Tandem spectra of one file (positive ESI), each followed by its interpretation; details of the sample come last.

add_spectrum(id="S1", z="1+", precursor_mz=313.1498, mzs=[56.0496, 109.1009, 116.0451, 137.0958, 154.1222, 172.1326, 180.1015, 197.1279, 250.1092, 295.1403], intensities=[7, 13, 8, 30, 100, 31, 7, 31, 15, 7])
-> Likely formula C13H20N4O5 ([M+H]+, ion C13H21N4O5+). RT 2.8 min.
Peak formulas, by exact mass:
56.0496: C3H6N+
109.1009: C8H13+
116.0451: C3H6N3O2+ (C10H15NO3 lost)
137.0958: C9H13O+ (C4H8N4O4 lost)
154.1222: C9H16NO+ (C4H5N3O4 lost)
172.1326: C9H18NO2+ (C4H3N3O3 lost)
180.1015: C10H14NO2+ (C3H7N3O3 lost)
197.1279: C10H17N2O2+ (C3H4N2O3 lost)
295.1403: C13H19N4O4+ (H2O lost)

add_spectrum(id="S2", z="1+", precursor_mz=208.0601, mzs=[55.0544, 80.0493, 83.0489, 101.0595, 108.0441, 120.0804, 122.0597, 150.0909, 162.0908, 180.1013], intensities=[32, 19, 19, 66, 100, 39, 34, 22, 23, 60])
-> Precursor loses C3H2O3 to 122.0597. Small ions: 122.0597 C7H8NO+, 120.0804 C8H10N+, 108.0441 C6H6NO+, 83.0489 C5H7O+, 80.0493 C5H6N+, 55.0544 C4H7+. No confident formula. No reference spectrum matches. RT 2.8 min.

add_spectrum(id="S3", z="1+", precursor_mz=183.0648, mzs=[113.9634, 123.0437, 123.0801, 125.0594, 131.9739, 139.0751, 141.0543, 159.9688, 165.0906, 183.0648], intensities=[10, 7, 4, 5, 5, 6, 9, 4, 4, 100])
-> Composition C9H11O4+; not identified further. RT 3.0 min.
Peak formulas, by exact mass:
123.0437: C7H7O2+ (C2H4O2 lost)
125.0594: C7H9O2+ (C2H2O2 lost)
139.0751: C8H11O2+ (CO2 lost)
141.0543: C7H9O3+ (C2H2O lost)
183.0648: C9H11O4+ (precursor)

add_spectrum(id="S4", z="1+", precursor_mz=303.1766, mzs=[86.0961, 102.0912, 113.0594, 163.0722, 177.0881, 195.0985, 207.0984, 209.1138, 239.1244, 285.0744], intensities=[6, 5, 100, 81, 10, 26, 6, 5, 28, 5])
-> Ion formula probably C11H23N6O4+. RT 3.0 min.
Peak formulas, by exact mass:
86.0961: C5H12N+
102.0912: C5H12NO+
113.0594: C6H9O2+ (C5H14N6O2 lost)
163.0722: C6H7N6+ (C5H16O4 lost)
207.0984: C8H11N6O+ (C3H12O3 lost)
209.1138: C8H13N6O+ (C3H10O3 lost)
239.1244: C9H15N6O2+ (C2H8O2 lost)

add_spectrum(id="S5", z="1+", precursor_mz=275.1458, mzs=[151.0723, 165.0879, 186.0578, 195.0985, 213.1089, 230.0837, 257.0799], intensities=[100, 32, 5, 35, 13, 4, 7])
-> Candidate ion formulas, none certain: C11H24NaO6+ (67% of fragment height). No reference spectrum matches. RT 3.1 min.

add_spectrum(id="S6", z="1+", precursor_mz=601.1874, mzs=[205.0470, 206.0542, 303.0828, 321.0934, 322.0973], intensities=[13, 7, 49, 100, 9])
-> Likely formula C28H34O13 ([M+Na]+, ion C28H34NaO13+). RT 3.2 min.
Peak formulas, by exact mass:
205.0470: C9H10NaO4+
303.0828: C14H16NaO6+
321.0934: C14H18NaO7+

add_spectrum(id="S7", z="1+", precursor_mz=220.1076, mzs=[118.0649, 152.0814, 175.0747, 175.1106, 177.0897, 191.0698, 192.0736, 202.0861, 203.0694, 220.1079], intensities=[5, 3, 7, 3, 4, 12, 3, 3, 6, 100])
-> Ion formula probably C11H14N3O2+. This ion alone may not settle the call. RT 3.3 min.

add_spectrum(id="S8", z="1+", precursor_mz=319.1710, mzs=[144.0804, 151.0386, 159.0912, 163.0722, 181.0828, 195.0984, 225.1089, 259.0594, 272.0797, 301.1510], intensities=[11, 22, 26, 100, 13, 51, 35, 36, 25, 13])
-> [M+H]+ of C11H22N6O5; a weak lead is COCN(CO)c1nc(NCO)nc(N(COC)COC)n1 or something close to it. A better scan would help confirm this. RT 3.3 min.
Ranked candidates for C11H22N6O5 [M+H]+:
COCN(CO)c1nc(NCO)nc(N(COC)COC)n1 0.21
COCNc1nc(N(CO)COC)nc(N(CO)COC)n1 0.17
not listed 0.62
Peak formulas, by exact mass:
163.0722: C6H7N6+ (C5H16O5 lost)
225.1089: C8H13N6O2+ (C3H10O3 lost)

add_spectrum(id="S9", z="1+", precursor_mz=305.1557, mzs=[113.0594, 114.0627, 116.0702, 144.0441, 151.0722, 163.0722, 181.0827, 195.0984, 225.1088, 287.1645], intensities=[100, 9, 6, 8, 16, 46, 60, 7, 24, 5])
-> Small ions: 113.0594 C6H9O2+. No confident formula. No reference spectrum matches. RT 3.4 min.

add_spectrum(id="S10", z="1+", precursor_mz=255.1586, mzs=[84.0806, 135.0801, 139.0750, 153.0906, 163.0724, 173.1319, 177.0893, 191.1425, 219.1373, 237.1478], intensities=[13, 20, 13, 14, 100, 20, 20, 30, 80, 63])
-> Precursor loses H2O to 237.1478, 2 H2O to 219.1373, CH2O2 + H2O to 191.1425. Small ions: 135.0801 C9H11O+, 84.0806 C5H10N+. No confident formula. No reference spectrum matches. RT 3.4 min.

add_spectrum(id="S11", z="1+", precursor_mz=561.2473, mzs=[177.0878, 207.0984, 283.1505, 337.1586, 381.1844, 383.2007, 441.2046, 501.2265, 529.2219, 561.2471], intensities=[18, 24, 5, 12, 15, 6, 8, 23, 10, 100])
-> Ion formula probably C20H38N6NaO11+. This ion alone may not settle the call. RT 3.4 min.
Peak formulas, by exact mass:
381.1844: C14H26N6NaO5+ (C6H12O6 lost)
501.2265: C18H34N6NaO9+ (C2H4O2 lost)
529.2219: C19H34N6NaO10+ (CH4O lost)
561.2471: C20H38N6NaO11+ (precursor)

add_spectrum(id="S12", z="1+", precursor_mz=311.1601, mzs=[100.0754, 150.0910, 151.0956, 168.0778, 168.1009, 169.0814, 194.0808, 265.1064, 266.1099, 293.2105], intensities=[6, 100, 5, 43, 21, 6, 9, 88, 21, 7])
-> Small ions: 150.0910 C9H12NO+, 100.0754 C5H10NO+. No confident formula. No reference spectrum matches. RT 3.6 min.

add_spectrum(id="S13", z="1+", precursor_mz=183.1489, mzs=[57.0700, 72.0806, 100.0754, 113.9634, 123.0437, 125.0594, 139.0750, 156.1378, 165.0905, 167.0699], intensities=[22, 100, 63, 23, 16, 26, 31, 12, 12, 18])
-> Ion formula probably C10H19N2O+. This ion alone may not settle the call. RT 3.8 min.
Peak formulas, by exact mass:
57.0700: C4H9+ (C6H10N2O lost)
72.0806: C4H10N+ (C6H9NO lost)
100.0754: C5H10NO+ (C5H9N lost)
156.1378: C9H18NO+ (HCN lost)

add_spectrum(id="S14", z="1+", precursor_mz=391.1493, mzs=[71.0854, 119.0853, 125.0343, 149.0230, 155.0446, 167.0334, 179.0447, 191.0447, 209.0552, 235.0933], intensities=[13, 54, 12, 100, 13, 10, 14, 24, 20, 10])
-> Small ions: 155.0446 C6H7N2O3+, 125.0343 C5H5N2O2+, 119.0853 C9H11+, 71.0854 C5H11+. Candidate ion formulas, none certain: C19H23N2O7+ (84% of fragment height). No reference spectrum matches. RT 3.9 min.

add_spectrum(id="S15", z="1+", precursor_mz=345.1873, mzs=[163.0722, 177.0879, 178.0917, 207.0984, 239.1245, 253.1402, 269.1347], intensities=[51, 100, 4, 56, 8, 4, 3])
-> Ion formula probably C13H25N6O5+. This ion alone may not settle the call. RT 4.0 min.
Peak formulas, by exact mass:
163.0722: C6H7N6+ (C7H18O5 lost)
177.0879: C7H9N6+ (C6H16O5 lost)
239.1245: C9H15N6O2+ (C4H10O3 lost)
253.1402: C10H17N6O2+ (C3H8O3 lost)

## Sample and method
Source: Alternaria
Mass spectrometer: Q Exactive
Preparation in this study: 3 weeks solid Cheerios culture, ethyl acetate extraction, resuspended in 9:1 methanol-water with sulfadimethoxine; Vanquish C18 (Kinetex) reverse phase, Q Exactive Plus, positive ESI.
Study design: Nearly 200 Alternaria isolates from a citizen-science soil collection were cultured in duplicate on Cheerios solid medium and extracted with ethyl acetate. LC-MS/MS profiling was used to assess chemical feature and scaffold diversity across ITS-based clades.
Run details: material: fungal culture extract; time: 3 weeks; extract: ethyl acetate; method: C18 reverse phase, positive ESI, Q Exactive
Project: Chemical and Genetic Fungal Diversity
MassIVE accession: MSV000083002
